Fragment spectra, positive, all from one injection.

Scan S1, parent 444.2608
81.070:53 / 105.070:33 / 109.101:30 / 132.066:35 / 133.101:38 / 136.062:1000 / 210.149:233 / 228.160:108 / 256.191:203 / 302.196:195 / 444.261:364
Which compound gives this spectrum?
Fragments with one fitting formula: 136.062 C5H6N5+, 81.070 C6H9+. Often a marker: 136.062 (protonated adenine); isomers are possible. Tentative formulas, best first: C23H34N5O4+, score 0.11. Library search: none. tR 581 s.

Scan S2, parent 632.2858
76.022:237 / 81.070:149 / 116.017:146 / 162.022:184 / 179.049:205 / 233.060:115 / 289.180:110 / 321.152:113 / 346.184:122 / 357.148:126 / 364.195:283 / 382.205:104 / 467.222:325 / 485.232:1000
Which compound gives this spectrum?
Fragments: 485.232 C23H37N2O7S+, 364.195 C20H30NO3S+, 162.022 C5H8NO3S+, 76.022 C2H6NS+. Ion C28H46N3O11S+, likely [M+H]+ of C28H45N3O11S; structure open. Likely class: Carboxylic acids and derivatives. tR 575 s.

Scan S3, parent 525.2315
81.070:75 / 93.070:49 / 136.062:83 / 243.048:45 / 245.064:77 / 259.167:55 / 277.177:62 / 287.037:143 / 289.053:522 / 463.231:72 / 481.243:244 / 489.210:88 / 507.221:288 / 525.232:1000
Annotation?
Precursor loses H2O to 507.221, 2 H2O to 489.210, CO2 to 481.243. Best ion formula, uncertain: C24H38NaO11+. This spectrum alone may not be enough to confirm it. tR 568 s.

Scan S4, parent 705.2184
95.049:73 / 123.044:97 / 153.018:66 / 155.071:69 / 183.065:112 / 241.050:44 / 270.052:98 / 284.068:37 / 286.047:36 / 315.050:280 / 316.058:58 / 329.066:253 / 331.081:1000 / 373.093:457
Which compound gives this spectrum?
Tentative formulas, best first: C37H37O14+, score 0.66; C25H41N2O21+, score 0.08. The first would be C37H36O14 as [M+H]+. Under C37H37O14+: fragments: 373.093 C19H17O8+, 331.081 C17H15O7+, 315.050 C16H11O7+. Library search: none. tR 580 s.

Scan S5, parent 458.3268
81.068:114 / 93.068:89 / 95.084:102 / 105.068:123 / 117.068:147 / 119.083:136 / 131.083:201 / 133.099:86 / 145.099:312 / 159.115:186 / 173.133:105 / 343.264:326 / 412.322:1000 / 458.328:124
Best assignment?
Precursor loses CH2O2 to 412.322. Fragments with one fitting formula: 173.133 C13H17+. No formula scored well. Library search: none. tR 578 s.

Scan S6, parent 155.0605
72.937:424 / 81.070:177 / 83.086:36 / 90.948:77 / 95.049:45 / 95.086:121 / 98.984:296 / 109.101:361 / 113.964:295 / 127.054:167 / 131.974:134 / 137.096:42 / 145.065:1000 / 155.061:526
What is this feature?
Fragments with one fitting formula: 127.054 C10H7+, 95.086 C7H11+. No formula scored well. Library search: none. tR 618 s.

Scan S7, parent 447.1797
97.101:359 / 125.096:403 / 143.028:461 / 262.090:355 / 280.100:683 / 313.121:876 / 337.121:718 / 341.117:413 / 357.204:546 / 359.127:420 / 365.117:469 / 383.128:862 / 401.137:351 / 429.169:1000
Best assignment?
Precursor loses H2O to 429.169. Fragments with one fitting formula: 125.096 C8H13O+, 97.101 C7H13+. Tentative formulas, best first: C19H31N2O8S+, score 0.39. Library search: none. tR 632 s.

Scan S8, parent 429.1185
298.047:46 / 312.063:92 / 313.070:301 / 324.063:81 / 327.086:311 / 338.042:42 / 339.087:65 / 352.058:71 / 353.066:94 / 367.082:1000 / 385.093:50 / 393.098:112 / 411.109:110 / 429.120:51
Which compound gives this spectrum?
Precursor loses H2O to 411.109, 2 H2O to 393.098. Assigned ions: 367.082 C20H15O7+, 327.086 C18H15O6+, 313.070 C17H13O6+. Ion C22H21O9+, likely [M+H]+ of C22H20O9; structure open. Likely class: Flavonoids. tR 573 s.
Candidates, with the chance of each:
COc1cc(-c2cc(=O)c3c(O)c(C4CC(=O)C(O)C(C)O4)c(O)cc3o2)ccc1O as [M+H]+ (in silico) 0.07
COc1cc(-c2cc(=O)c3c(O)c(C4OC(C)C(O)C(O)C4O)c(O)cc3o2)ccc1O as [M+H-H2O]+ 0.03
not listed 0.90

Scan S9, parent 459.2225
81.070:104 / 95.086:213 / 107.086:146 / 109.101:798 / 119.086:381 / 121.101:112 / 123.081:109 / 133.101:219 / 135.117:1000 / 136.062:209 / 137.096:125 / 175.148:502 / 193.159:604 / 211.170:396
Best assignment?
Precursor loses C12H20O10 to 135.117. Tentatively CC1=CC(=O)CC(C)(C)C1CCC(C)OC1OC(COC(=O)CC(=O)O)C(O)C(O)C1O or a related isomer (C22H34O10, [M+H]+). tR 627 s.
Candidates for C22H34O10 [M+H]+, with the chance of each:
CC1=CC(=O)CC(C)(C)C1CCC(C)OC1OC(COC(=O)CC(=O)O)C(O)C(O)C1O 0.40
not listed 0.60

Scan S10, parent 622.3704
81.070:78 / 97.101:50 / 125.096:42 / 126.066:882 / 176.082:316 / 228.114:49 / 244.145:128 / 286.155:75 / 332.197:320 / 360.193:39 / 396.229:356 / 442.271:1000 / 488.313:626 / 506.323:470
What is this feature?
Fragments with one fitting formula: 126.066 C5H8N3O+, 97.101 C7H13+, 81.070 C6H9+. Tentative formulas, best first: C32H52N3O9+, score 0.34. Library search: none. tR 568 s.

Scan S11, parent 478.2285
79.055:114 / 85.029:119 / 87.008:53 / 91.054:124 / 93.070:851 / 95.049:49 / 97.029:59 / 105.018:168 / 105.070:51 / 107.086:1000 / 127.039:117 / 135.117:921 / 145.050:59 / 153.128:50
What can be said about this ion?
Ion C21H36NO11+, likely [M+NH4]+ of C21H32O11; structure open. A better scan would help confirm this. tR 608 s.

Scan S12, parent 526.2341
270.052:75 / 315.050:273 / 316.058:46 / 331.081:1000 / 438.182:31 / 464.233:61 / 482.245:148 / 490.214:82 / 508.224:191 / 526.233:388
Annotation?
Precursor loses H2O to 508.224, CO2 to 482.245. Best ion formula, uncertain: C24H38NaO11+. What was isolated is the M+1 isotope of that ion. tR 600 s.

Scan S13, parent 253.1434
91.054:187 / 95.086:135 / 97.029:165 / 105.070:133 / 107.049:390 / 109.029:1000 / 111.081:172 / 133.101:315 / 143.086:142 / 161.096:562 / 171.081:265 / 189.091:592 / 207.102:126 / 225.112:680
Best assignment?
Precursor loses C2H4 to 225.112, C2H6O to 207.102. Fragment formulas: 225.112 C12H17O4+, 109.029 C6H5O2+. Ion C14H21O4+, likely [M+H]+ of C14H20O4; structure open. tR 629 s.
Candidates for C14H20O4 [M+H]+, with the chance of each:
ethyl 7-(3,5-dioxocyclopenten-1-yl)heptanoate, CCOC(=O)CCCCCCC1=CC(=O)CC1=O 0.08
CCOC(=O)CCCCCCC1C(=O)C=CC1=O (in silico) 0.08
not listed 0.84

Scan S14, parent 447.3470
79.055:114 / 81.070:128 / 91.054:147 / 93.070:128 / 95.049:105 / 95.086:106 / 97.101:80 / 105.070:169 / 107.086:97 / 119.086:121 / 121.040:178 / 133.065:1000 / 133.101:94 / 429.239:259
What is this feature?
Peaks explained: 133.065 C9H9O+, 105.070 C8H9+. Best ion formula, uncertain: C28H47O4+. tR 618 s.
Candidates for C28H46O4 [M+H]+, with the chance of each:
C=C1C(=CC=C2CCCC3(C)C2CCC3C(C)OCCCCC(C)(C)O)CC(O)CC1O 0.19
C=C1C(=CC=C2CCCC3(C)C2CCC3C(C)OCCC(O)(CC)CC)CC(O)CC1O 0.14
C=C1C(=CC=C2CCCC3(C)C2CCC3C(C)COCCCC(C)(C)O)CC(O)CC1O 0.11
not listed 0.56

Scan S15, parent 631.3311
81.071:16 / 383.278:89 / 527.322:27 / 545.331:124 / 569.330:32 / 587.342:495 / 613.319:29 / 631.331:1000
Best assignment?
Precursor loses CO2 to 587.342, C3H2O3 to 545.331. Main product ions: 587.342 C28H52NaO11+, 569.330 C28H50NaO10+, 383.278 C20H40NaO5+. Ion C29H52NaO13+, likely [M+Na]+ of C29H52O13; structure open. tR 591 s.

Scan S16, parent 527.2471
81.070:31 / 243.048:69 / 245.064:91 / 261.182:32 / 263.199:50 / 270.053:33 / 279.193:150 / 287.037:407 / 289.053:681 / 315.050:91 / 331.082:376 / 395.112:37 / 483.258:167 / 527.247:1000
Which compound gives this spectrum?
Precursor loses CO2 to 483.258. Ion C24H40NaO11+, likely [M+Na]+ of C24H40O11; structure open. tR 576 s.

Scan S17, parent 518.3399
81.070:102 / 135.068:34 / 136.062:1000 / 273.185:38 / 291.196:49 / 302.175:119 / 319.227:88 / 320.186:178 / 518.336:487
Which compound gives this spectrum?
Fragments with one fitting formula: 136.062 C5H6N5+, 81.070 C6H9+. Often a marker: 136.062 (protonated adenine); isomers are possible. No formula scored well. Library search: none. tR 589 s.

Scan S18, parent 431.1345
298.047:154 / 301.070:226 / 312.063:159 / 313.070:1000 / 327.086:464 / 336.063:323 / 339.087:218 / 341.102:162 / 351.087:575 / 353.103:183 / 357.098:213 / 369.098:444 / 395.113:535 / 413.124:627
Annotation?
Precursor loses H2O to 413.124, 2 H2O to 395.113. Tentatively Torosaflavone B, COc1ccc(-c2cc(=O)c3c(O)c(C4CC(O)C(O)C(C)O4)c(O)cc3o2)cc1O or a related isomer (C22H22O9, [M+H]+). tR 599 s.
Candidates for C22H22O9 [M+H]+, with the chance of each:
Alternanthin, COc1cc(-c2cc(=O)c3c(O)c(C4CC(O)C(O)C(C)O4)c(O)cc3o2)ccc1O 0.16
Torosaflavone B, COc1ccc(-c2cc(=O)c3c(O)c(C4CC(O)C(O)C(C)O4)c(O)cc3o2)cc1O 0.06
not listed 0.78

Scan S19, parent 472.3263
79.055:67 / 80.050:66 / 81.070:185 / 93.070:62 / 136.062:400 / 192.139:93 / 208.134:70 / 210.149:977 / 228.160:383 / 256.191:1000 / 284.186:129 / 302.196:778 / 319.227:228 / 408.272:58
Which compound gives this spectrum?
Best ion formula, uncertain: C25H46NO7+. This ion alone may not settle the call. tR 629 s.

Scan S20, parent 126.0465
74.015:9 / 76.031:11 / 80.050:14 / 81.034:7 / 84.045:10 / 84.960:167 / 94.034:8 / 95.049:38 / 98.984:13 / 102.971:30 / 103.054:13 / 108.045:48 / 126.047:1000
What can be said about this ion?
No formula scored well. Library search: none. tR 617 s.

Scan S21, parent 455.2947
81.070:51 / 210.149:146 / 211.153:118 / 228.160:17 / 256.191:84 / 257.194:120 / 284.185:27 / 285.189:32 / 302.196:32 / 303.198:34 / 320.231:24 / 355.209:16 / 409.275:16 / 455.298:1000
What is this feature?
Fragments with one fitting formula: 81.070 C6H9+. Tentative formulas, best first: C24H43N2O4S+, score 0.22. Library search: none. tR 630 s.

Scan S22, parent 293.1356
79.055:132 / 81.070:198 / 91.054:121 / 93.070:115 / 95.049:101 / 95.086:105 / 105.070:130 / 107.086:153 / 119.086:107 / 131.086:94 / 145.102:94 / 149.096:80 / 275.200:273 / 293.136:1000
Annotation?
Fragments with one fitting formula: 107.086 C8H11+, 81.070 C6H9+, 79.055 C6H7+. No formula scored well. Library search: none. tR 629 s.

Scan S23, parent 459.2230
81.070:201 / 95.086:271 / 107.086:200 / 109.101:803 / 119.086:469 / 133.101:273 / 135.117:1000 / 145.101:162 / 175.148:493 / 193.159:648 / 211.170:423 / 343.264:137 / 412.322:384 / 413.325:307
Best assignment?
Precursor loses C12H20O10 to 135.117. Fragment formulas: 193.159 C13H21O+, 135.117 C10H15+, 109.101 C8H13+. Tentatively CC1=CC(=O)CC(C)(C)C1CCC(C)OC1OC(COC(=O)CC(=O)O)C(O)C(O)C1O or a related isomer (C22H34O10, [M+H]+). tR 577 s.
Candidates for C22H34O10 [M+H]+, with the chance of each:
CC1=CC(=O)CC(C)(C)C1CCC(C)OC1OC(COC(=O)CC(=O)O)C(O)C(O)C1O 0.49
not listed 0.51

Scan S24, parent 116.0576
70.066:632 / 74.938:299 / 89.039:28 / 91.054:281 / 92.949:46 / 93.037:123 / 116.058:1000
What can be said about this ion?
Fragments with one fitting formula: 70.066 C4H8N+. Often a marker: 70.066 (proline immonium); isomers are possible. No formula scored well. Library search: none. tR 619 s.

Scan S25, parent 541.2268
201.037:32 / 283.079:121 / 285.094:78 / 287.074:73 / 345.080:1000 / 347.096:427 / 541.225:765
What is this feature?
Best ion formula, uncertain: C24H38NaO12+. tR 569 s.

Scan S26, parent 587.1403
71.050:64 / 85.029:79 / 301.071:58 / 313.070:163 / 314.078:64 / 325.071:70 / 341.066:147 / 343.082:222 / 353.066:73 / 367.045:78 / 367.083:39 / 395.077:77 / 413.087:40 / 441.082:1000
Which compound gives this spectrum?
Precursor loses C6H10O4 to 441.082. Tentative formulas, best first: C28H27O14+, score 0.89. The first would be C28H26O14 as [M+H]+. Under C28H27O14+: assigned ions: 441.082 C22H17O10+, 343.082 C18H15O7+, 341.066 C18H13O7+, 313.070 C17H13O6+. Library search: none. tR 573 s.

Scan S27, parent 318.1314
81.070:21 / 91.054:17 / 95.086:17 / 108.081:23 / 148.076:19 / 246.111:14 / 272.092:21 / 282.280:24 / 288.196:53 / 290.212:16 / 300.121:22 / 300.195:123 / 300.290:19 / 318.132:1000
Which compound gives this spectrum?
Precursor loses H2O to 300.121. Best ion formula, uncertain: C15H21NNaO5+. tR 585 s.

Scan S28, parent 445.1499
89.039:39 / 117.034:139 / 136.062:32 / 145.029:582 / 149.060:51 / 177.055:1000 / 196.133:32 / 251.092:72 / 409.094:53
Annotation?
Tentatively Diferuloyl glycerol, COc1cc(C=CC(=O)OCC(O)COC(=O)C=Cc2ccc(O)c(OC)c2)ccc1O (C23H24O9, [M+H]+). tR 597 s.
Candidates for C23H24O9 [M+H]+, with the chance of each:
Diferuloyl glycerol, COc1cc(C=CC(=O)OCC(O)COC(=O)C=Cc2ccc(O)c(OC)c2)ccc1O 0.60
1,2-diferuloyl-glycerol, COc1cc(C=CC(=O)OCC(CO)OC(=O)C=Cc2ccc(O)c(OC)c2)ccc1O 0.26
not listed 0.14

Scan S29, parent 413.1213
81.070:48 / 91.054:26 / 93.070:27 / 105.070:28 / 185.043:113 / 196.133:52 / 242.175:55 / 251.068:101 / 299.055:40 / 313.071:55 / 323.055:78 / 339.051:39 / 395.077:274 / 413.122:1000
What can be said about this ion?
Precursor loses C6H10O5 to 251.068. The ion is C20H22NaO8+. tR 568 s.

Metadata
Species named by the depositors: Solanum lycopersicum
MS platform: Q Exactive
Method: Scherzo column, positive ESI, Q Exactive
Extract: methanol-water (1:1)
Material: soil
Project: Tomato Endophyte Positive Mode
Keywords: Tomato, Endophyte
